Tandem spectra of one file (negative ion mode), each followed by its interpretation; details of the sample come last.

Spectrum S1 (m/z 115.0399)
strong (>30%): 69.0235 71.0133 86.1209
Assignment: Ion formula probably C5H7O3-. A better scan would help confirm this. Confidence 0.81. The spectrum may be mixed. It comes off at 81 s. Collision energy 35.
Fragment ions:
  m/z 71.0133 C3H3O2- loss of C2H4O

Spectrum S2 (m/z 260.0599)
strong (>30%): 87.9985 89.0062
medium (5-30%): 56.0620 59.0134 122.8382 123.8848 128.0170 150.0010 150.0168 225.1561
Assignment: Ion C10H14NO5S-, likely [M-H]- of C10H15NO5S; structure open. A better scan would help confirm this. Confidence 0.92. It comes off at 81 s. Collision energy 35.
Fragment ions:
  m/z 150.0010 C7H4NOS-
  m/z 128.0170 C5H6NOS-
  m/z 89.0062 C3H5OS-
  m/z 59.0134 C2H3O2-

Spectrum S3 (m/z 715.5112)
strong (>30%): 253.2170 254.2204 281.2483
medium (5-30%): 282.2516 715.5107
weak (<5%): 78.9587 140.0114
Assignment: [M-H]- of PE 34:2, C39H74NO8P. What was isolated is the M+1 isotope of that ion. Confidence 0.91. It comes off at 81 s. Collision energy 35.

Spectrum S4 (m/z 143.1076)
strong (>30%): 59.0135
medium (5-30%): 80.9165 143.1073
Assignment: Ion C8H15O2-, likely [M-H]- of C8H16O2; structure open. Confidence 0.85. It comes off at 81 s. Collision energy 35.
Candidates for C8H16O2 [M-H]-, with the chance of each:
  octanoate, CCCCCCCC(=O)O, p=27%
  Hexyl acetate, CCCCCCOC(C)=O, p=6%
  something else, p=67%
Fragment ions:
  m/z 143.1073 C8H15O2- precursor
  m/z 59.0135 C2H3O2- loss of C6H12

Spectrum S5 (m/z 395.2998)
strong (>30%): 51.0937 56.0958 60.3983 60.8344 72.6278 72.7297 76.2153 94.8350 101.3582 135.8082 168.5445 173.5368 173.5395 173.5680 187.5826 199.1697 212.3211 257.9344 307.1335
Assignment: Ion formula probably C23H40NO4-. What was isolated is the M+1 isotope of that ion. It comes off at 82 s. Collision energy 35.

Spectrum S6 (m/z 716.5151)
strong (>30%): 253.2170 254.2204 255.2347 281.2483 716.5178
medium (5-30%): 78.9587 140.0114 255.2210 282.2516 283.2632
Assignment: Likely the lipid PE 34:2 (C39H74NO8P, [M-H]-). What was isolated is the M+2 isotope of that ion. Confidence 0.77. It comes off at 83 s. Collision energy 35.

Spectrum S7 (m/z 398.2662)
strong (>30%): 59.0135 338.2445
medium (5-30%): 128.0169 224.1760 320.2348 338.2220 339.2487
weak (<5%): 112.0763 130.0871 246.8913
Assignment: Ion formula probably C20H36N3O5-. Confidence 0.89. It comes off at 84 s. Collision energy 35.
Fragment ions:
  m/z 338.2445 C18H32N3O3- loss of C2H4O2
  m/z 224.1760 C12H22N3O-
  m/z 130.0871 C6H12NO2-
  m/z 112.0763 C6H10NO-
  m/z 59.0135 C2H3O2-

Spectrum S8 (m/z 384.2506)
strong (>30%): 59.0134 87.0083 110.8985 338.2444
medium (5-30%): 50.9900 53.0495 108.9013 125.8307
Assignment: The ion is C19H34N3O5-. A better scan would help confirm this. Confidence 0.97. It comes off at 84 s. Collision energy 35.
Fragment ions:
  m/z 338.2444 C18H32N3O3- loss of CH2O2
  m/z 87.0083 C3H3O3-
  m/z 59.0134 C2H3O2-

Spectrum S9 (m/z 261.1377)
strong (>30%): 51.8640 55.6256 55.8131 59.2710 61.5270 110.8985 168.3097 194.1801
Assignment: Ion formula probably C12H22ClN2O2-. This ion alone may not settle the call. Much of the strong signal is not assigned to this ion. It comes off at 86 s. Collision energy 35.

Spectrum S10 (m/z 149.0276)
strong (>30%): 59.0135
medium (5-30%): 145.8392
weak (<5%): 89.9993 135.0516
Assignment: Ion C5H9O3S-, likely [M-H]- of C5H10O3S; structure open. Confidence 0.89. It comes off at 86 s. Collision energy 35.
Fragment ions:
  m/z 59.0135 C2H3O2- loss of C3H6OS

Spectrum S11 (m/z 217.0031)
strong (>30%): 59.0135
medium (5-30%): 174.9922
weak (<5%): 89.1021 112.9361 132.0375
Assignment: Mass differences fit C2H2O to 174.9922. Tentative formulas, best first: C4H11O6P2- (score 0.28, explains 55%); C5H5N4O4S- (score 0.11, explains 55%). It comes off at 86 s. Collision energy 35.

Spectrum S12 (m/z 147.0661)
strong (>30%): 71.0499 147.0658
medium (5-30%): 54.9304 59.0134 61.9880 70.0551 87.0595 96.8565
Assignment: The ion is C6H11O4-. A better scan would help confirm this. Confidence 0.98. It comes off at 88 s. Collision energy 35.
Fragment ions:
  m/z 147.0658 C6H11O4- precursor
  m/z 71.0499 C4H7O- loss of C2H4O3
  m/z 59.0134 C2H3O2- loss of C4H8O2

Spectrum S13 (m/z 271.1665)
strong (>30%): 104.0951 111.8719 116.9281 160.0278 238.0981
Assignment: The ion is C13H23N2O4-. A better scan would help confirm this. Much of the strong signal is not assigned to this ion. It comes off at 89 s. Collision energy 35.

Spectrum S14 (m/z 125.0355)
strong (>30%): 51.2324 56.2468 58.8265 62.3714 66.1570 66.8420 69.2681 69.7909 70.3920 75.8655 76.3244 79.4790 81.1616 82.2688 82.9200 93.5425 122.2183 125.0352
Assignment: Ion formula probably C5H5N2O2-. A better scan would help confirm this. Much of the strong signal is not assigned to this ion. It comes off at 89 s. Collision energy 35.

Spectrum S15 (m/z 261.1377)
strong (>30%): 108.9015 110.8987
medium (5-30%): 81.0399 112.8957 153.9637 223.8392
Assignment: Ion formula probably C12H22ClN2O2-. This ion alone may not settle the call. Much of the strong signal is not assigned to this ion. It comes off at 91 s. Collision energy 35.

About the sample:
Organism or sample type: Vibrio cholerae
Instrument: Thermo Fusion Orbitrap
Material: bacterial cells
Method: hilic neg
Strain: N16961 background
Sample: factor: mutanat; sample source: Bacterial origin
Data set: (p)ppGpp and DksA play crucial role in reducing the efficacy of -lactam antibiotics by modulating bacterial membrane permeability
